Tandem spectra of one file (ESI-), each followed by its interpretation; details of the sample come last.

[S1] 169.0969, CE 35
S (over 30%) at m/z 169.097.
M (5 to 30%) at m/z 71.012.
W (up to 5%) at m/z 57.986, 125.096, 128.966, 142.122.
Ion formula C8H13N2O2-; adduct and structure open. This scan alone may not settle the call. RT 1427 s.

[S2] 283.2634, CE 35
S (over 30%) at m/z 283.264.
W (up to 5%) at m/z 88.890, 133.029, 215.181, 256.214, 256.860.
Tentative composition C18H35O2-. RT 1430 s.

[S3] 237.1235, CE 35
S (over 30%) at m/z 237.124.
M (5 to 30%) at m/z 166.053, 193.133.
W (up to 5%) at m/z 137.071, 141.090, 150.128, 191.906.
Tentative composition C12H17N2O3-. RT 1427 s.

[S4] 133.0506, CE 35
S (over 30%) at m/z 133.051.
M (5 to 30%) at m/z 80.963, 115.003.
Tentative composition C5H9O4-. This scan alone may not settle the call. RT 1423 s.

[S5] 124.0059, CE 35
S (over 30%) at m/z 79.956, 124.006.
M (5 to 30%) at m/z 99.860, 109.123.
Reads as inorganic or metal-containing ion. This scan alone may not settle the call. The spectrum may be mixed. RT 1416 s.

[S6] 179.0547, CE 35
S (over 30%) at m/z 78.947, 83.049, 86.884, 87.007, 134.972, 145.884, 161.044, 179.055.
Ion formula C6H11O6-; adduct and structure open. This scan alone may not settle the call. RT 1420 s.

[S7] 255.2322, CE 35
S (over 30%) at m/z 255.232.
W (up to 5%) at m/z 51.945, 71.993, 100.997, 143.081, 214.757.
Tentative composition C16H31O2-. RT 1419 s.

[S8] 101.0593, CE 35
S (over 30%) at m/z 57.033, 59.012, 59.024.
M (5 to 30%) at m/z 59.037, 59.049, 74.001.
Neutral losses: C2H2O to 59.049, C3H6 to 59.012. No confident formula. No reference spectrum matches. RT 1419 s.

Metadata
Organism or sample type: Mus musculus
Instrument: Thermo Q Exactive Orbitrap
Health: normal pregnancy (euglycemic)
Genotype: wild type dam
Time: embryonic day 15
Treatment: 13C-glucose infusion of dam for 3 hours
Material: fetal brain
Project: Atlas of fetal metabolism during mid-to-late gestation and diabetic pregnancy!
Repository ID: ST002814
